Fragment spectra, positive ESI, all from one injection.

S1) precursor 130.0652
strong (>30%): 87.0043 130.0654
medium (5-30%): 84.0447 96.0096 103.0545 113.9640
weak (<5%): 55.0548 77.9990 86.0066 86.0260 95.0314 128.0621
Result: Losses from the precursor: HCN to 103.0545. Low-mass fragments fit 103.0545 C8H7+. Formula: undetermined. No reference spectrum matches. Elutes at 4.1 min.

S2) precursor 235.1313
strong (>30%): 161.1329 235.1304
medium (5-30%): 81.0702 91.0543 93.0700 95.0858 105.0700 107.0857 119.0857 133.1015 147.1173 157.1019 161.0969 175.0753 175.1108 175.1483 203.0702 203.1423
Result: Losses from the precursor: C2H4O2 to 175.1108. Low-mass fragments fit 161.1329 C12H17+, 133.1015 C10H13+, 119.0857 C9H11+, 107.0857 C8H11+, 105.0700 C8H9+, 95.0858 C7H11+, 93.0700 C7H9+, 91.0543 C7H7+, 81.0702 C6H9+. Possible markers: 91.0543 (benzyl or tropylium). Formula: undetermined. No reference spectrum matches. Elutes at 4.2 min.

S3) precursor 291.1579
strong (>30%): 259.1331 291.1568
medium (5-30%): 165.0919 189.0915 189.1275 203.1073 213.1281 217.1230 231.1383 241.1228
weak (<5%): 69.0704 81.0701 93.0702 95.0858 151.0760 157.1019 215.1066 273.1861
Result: Losses from the precursor: CH4O to 259.1331. Low-mass fragments fit 157.1019 C12H13+, 95.0858 C7H11+, 93.0702 C7H9+, 81.0701 C6H9+, 69.0704 C5H9+. Ranked ion formulas (unconfirmed): C17H23O4+, score 0.35. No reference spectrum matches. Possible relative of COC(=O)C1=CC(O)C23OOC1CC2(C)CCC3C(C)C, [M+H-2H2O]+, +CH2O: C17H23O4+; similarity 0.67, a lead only. Elutes at 4.2 min.

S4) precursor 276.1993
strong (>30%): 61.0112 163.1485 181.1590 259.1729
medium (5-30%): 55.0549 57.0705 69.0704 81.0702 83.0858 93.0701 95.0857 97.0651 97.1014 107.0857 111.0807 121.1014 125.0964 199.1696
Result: Losses from the precursor: NH3 to 259.1729. Ranked ion formulas (unconfirmed): C14H30NO2S+, score 0.88. The first would be C14H29NO2S as [M+H]+. Under C14H30NO2S+: fragments: 259.1729 C14H27O2S+, 199.1696 C12H23O2+, 181.1590 C12H21O+, 163.1485 C12H19+, 125.0964 C8H13O+, 121.1014 C9H13+, 111.0807 C7H11O+, 107.0857 C8H11+, 97.1014 C7H13+, 97.0651 C6H9O+, 95.0857 C7H11+, 93.0701 C7H9+, 83.0858 C6H11+, 81.0702 C6H9+, 69.0704 C5H9+, 61.0112 C2H5S+, 57.0705 C4H9+, 55.0549 C4H7+. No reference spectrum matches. Elutes at 4.2 min.

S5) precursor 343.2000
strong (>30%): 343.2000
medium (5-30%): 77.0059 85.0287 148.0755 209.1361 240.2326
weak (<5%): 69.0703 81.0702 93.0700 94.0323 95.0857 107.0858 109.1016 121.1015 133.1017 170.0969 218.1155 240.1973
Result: Ion C18H28N2NaO3+, likely [M+Na]+ of C18H28N2O3; structure open. This ion alone may not settle the call. Elutes at 4.2 min.
Assigned peaks: 69.0703: C5H9+; 81.0702: C6H9+; 85.0287: C4H5O2+; 93.0700: C7H9+; 95.0857: C7H11+; 107.0858: C8H11+; 109.1016: C8H13+; 121.1015: C9H13+; 133.1017: C10H13+; 148.0755: C9H10NO+; 170.0969: C12H12N+; 218.1155: C11H17NNaO2+; 240.1973: C14H26NO2+; 343.2000: C18H28N2NaO3+ (precursor)

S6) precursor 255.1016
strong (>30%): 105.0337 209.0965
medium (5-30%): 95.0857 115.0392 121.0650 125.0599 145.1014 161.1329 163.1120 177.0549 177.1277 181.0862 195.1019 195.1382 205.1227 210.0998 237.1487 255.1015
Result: Tentatively Ketoprofen, CC(C(=O)O)c1cccc(C(=O)c2ccccc2)c1 (C16H14O3, [M+H]+). Likely class: Benzene and substituted derivatives. Elutes at 4.2 min.
Ranked candidates for C16H14O3 [M+H]+: Ketoprofen, CC(C(=O)O)c1cccc(C(=O)c2ccccc2)c1 70%; other 30%
Assigned peaks: 105.0337: C7H5O+; 115.0392: C5H7O3+; 121.0650: C8H9O+; 125.0599: C7H9O2+; 177.0549: C10H9O3+; 209.0965: C15H13O+; 255.1015: C16H15O3+ (precursor)

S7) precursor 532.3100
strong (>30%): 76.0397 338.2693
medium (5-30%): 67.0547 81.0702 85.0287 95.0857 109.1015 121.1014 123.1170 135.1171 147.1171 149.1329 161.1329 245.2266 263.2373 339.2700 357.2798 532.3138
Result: Low-mass fragments fit 161.1329 C12H17+, 149.1329 C11H17+, 147.1171 C11H15+, 135.1171 C10H15+, 123.1170 C9H15+, 121.1014 C9H13+, 109.1015 C8H13+, 95.0857 C7H11+, 85.0287 C4H5O2+, 81.0702 C6H9+, 76.0397 C2H6NO2+, 67.0547 C5H7+. Ranked ion formulas (unconfirmed): C26H46NO10+, score 0.25; C30H46NO5S+, score 0.11. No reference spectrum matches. Elutes at 4.2 min.

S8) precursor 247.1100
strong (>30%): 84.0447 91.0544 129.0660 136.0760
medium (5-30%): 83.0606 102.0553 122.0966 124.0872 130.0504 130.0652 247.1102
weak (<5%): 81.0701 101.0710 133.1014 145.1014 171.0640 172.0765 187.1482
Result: [M+H]+ of C13H14N2O3, probably Antineoplaston A10, O=C1CCC(NC(=O)Cc2ccccc2)C(=O)N1. Likely class: Carboxylic acids and derivatives. Elutes at 4.2 min.
Ranked candidates: Antineoplaston A10, O=C1CCC(NC(=O)Cc2ccccc2)C(=O)N1 as [M+H]+ 77%; Phenylacetylglutamine, NC(=O)CCC(NC(=O)Cc1ccccc1)C(=O)O as [M+H-H2O]+ 14%; other 9%
Assigned peaks: 83.0606: C4H7N2+; 84.0447: C4H6NO+; 91.0544: C7H7+ benzyl/tropylium; 102.0553: C4H8NO2+; 122.0966: C8H12N+; 129.0660: C5H9N2O2+ (*NC1CCC(=O)NC1=O); 130.0504: C5H8NO3+; 130.0652: C9H8N+; 136.0760: C8H10NO+ (*NC(=O)Cc1ccccc1); 172.0765: C11H10NO+; 247.1102: C13H15N2O3+ (precursor)

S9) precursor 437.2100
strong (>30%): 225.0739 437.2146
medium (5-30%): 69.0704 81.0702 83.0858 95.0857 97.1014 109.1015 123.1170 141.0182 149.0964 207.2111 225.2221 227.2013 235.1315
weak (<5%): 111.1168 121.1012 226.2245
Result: Low-mass fragments fit 123.1170 C9H15+, 109.1015 C8H13+, 97.1014 C7H13+, 95.0857 C7H11+, 83.0858 C6H11+, 81.0702 C6H9+, 69.0704 C5H9+. Ranked ion formulas (unconfirmed): C22H33N2O5S+, score 0.11. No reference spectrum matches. Elutes at 4.2 min.

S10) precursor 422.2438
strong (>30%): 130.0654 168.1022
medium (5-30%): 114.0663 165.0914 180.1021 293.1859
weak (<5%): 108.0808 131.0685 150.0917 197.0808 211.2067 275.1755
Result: Ion C25H32N3O3+, likely [M+H]+ of C25H31N3O3; structure open. A better scan would help confirm this. Elutes at 4.2 min.
Assigned peaks: 114.0663: C4H8N3O+; 130.0654: C9H8N+; 165.0914: C10H13O2+; 168.1022: C9H14NO2+; 180.1021: C10H14NO2+; 293.1859: C16H25N2O3+

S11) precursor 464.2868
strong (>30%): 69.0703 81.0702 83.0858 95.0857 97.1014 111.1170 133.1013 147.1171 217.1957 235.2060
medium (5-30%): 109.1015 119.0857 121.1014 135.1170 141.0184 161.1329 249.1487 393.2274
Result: Ion formula probably C22H42NO9+. Elutes at 4.2 min.
Assigned peaks: 69.0703: C5H9+; 81.0702: C6H9+; 83.0858: C6H11+; 95.0857: C7H11+; 97.1014: C7H13+; 109.1015: C8H13+; 111.1170: C8H15+; 119.0857: C9H11+; 121.1014: C9H13+; 133.1013: C10H13+; 135.1170: C10H15+; 141.0184: C6H5O4+; 147.1171: C11H15+; 161.1329: C12H17+; 217.1957: C16H25+; 235.2060: C16H27O+; 249.1487: C15H21O3+; 393.2274: C22H33O6+

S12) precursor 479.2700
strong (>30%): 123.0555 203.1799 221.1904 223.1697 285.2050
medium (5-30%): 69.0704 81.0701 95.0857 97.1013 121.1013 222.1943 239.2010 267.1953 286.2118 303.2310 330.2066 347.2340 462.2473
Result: Low-mass fragments fit 121.1013 C9H13+, 97.1013 C7H13+, 95.0857 C7H11+, 81.0701 C6H9+, 69.0704 C5H9+. Ranked ion formulas (unconfirmed): C24H39N4O4S+, score 0.32; C20H39N4O9+, score 0.10. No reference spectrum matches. Elutes at 4.3 min.

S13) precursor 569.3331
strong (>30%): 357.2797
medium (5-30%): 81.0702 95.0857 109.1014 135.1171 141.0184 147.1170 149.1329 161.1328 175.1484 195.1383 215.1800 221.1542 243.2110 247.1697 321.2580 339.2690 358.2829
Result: Likely CC(CCC(=O)O)C1CCC2C3C(O)CC4CC(OC5OC(C(=O)O)C(O)C(O)C5O)CCC4(C)C3CCC12C or a close isomer (C30H48O10, [M+H]+). Likely class: Steroids and steroid derivatives. Elutes at 4.3 min.
Assigned peaks: 81.0702: C6H9+; 95.0857: C7H11+; 109.1014: C8H13+; 135.1171: C10H15+; 141.0184: C6H5O4+; 147.1170: C11H15+; 149.1329: C11H17+; 161.1328: C12H17+; 175.1484: C13H19+; 195.1383: C12H19O2+; 215.1800: C16H23+; 221.1542: C14H21O2+; 243.2110: C18H27+; 247.1697: C16H23O2+; 339.2690: C24H35O+; 357.2797: C24H37O2+

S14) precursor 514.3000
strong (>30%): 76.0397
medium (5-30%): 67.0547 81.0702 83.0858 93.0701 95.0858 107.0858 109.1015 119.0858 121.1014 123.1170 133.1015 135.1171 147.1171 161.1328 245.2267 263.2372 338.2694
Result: Ion formula probably C26H44NO9+. Elutes at 4.3 min.
Assigned peaks: 67.0547: C5H7+; 76.0397: C2H6NO2+; 81.0702: C6H9+; 83.0858: C6H11+; 93.0701: C7H9+; 95.0858: C7H11+; 107.0858: C8H11+; 109.1015: C8H13+; 119.0858: C9H11+; 121.1014: C9H13+; 123.1170: C9H15+; 133.1015: C10H13+; 135.1171: C10H15+; 147.1171: C11H15+; 161.1328: C12H17+; 245.2267: C18H29+; 263.2372: C18H31O+; 338.2694: C20H36NO3+

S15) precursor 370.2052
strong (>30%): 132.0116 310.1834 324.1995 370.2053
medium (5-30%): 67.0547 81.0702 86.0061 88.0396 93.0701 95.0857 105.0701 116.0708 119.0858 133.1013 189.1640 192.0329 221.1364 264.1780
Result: Ion C19H32NO4S+, likely [M+H]+ of C19H31NO4S; structure open. Likely class: Carboxylic acids and derivatives. Elutes at 4.3 min.
Assigned peaks: 67.0547: C5H7+; 81.0702: C6H9+; 86.0061: C3H4NS+; 88.0396: C3H6NO2+; 93.0701: C7H9+; 95.0857: C7H11+; 105.0701: C8H9+; 116.0708: C5H10NO2+; 119.0858: C9H11+; 132.0116: C4H6NO2S+; 133.1013: C10H13+; 189.1640: C14H21+; 192.0329: C6H10NO4S+; 264.1780: C16H26NS+; 310.1834: C17H28NO2S+; 324.1995: C18H30NO2S+; 370.2053: C19H32NO4S+ (precursor)

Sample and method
Organism: Homo sapiens
Instrument: Q Exactive
Preparation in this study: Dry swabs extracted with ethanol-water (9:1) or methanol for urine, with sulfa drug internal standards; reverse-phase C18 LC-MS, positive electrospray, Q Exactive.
Sample metadata: clinical group: healthy; extract: methanol; method: C18 positive ESI, Q Exactive; material: urine
Data set: Amerindians UrbanizationGradient
Tags: feces, urine, skin, urban
Accession: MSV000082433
